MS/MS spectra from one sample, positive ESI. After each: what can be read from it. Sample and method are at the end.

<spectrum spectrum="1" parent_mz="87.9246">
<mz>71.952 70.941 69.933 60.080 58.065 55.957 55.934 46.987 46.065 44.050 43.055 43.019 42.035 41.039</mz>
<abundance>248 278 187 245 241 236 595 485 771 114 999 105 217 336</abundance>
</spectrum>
Formula: undetermined. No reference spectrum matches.

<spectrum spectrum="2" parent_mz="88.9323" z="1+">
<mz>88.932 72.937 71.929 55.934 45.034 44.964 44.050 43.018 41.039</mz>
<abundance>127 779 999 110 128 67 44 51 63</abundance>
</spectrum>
Reads as inorganic or metal-containing ion. Confidence 0.80.

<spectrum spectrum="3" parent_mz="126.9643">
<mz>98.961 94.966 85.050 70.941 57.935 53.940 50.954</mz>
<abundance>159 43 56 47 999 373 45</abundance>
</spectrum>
Reads as inorganic or metal-containing ion. Confidence 0.80.

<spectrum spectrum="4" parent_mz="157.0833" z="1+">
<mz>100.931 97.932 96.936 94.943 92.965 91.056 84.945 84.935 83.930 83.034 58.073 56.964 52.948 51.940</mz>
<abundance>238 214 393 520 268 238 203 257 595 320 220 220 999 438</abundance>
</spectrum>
Formula: undetermined. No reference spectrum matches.

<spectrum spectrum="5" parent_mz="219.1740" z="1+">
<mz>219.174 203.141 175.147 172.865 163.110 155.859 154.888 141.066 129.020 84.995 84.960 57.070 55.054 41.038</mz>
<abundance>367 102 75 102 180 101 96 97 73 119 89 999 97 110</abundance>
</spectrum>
C15H23O+; most likely C15H22O as [M+H]+. No structure assigned. Confidence 0.81.
Assigned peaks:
  41.038 = C3H5+
  55.054 = C4H7+
  57.070 = C4H9+
  175.147 = C13H19+
  219.174 = C15H23O+ precursor

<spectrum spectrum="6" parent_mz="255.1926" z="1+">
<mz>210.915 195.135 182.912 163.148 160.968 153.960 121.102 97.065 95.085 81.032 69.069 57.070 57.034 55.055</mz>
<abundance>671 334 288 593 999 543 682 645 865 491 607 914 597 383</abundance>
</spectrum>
Fragments with one fitting formula: 57.070 C4H9+, 55.055 C4H7+. Formula: undetermined. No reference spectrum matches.

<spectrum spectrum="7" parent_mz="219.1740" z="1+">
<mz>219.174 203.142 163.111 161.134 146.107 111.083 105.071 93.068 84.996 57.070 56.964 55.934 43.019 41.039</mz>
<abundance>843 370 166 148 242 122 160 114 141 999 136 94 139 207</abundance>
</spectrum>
Ion formula probably C15H23O+. The call may need more than this one scan. Confidence 0.83.
Assigned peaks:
  41.039 = C3H5+
  57.070 = C4H9+
  163.111 = C11H15O+
  203.142 = C14H19O+
  219.174 = C15H23O+ precursor
Ranked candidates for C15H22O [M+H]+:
  3,5-Di-tert-butylbenzaldehyde, CC(C)(C)c1cc(C=O)cc(C(C)(C)C)c1, p=0.11
  not listed, p=0.89

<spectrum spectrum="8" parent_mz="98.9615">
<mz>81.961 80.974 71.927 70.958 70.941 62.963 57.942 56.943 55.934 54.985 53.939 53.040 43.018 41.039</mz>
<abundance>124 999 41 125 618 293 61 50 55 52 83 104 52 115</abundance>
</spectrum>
Reads as inorganic or metal-containing ion. Confidence 0.80.

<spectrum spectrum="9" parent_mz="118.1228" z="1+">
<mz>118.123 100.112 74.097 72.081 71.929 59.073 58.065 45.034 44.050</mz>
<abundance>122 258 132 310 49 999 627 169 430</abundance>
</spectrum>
Likely N,N-Diethylethanolamine, CCN(CC)CCO (C6H15NO, [M+H]+). Confidence 0.80.
Assigned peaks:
  44.050 = C2H6N+
  45.034 = C2H5O+
  58.065 = C3H8N+
  72.081 = C4H10N+
  74.097 = C4H12N+
  100.112 = C6H14N+
  118.123 = C6H16NO+ precursor
Ranked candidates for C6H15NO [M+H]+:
  N,N-Diethylethanolamine, CCN(CC)CCO, p=0.80
  not listed, p=0.20

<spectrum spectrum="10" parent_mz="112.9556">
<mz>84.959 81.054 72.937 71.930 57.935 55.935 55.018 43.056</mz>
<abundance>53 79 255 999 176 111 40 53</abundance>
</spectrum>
Reads as inorganic or metal-containing ion. Confidence 0.80.

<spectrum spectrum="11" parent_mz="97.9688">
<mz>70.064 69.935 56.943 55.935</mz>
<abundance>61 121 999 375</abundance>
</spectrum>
Reads as inorganic or metal-containing ion. Confidence 0.80.

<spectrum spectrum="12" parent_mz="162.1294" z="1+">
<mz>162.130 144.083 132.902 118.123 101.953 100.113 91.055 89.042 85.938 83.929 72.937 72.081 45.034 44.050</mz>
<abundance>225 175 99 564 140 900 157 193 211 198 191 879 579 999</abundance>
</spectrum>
Fragments with one fitting formula: 91.055 C7H7+, 72.081 C4H10N+, 44.050 C2H6N+. Possible markers: 91.055 (benzyl or tropylium). Formula: undetermined. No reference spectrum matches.

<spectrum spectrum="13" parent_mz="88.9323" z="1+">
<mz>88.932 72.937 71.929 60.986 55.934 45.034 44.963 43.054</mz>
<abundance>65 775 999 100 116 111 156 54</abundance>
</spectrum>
Reads as inorganic or metal-containing ion. Confidence 0.80.

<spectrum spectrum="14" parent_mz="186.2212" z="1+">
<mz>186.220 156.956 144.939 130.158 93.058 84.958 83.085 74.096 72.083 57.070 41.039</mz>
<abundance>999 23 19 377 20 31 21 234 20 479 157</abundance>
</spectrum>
Ion formula probably C12H28N+. The call may need more than this one scan. Confidence 0.84.
Assigned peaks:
  41.039 = C3H5+
  57.070 = C4H9+
  74.096 = C4H12N+
  83.085 = C6H11+
  186.220 = C12H28N+ precursor

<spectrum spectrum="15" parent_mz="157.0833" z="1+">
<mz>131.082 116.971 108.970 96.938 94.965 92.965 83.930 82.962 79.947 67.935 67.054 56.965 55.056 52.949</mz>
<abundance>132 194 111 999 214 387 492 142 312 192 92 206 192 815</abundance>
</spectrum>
Reads as inorganic or metal-containing ion. Confidence 0.80.

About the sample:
Species: Homo sapiens
Acquired on: 6545 Q-TOF LC/MS
Title: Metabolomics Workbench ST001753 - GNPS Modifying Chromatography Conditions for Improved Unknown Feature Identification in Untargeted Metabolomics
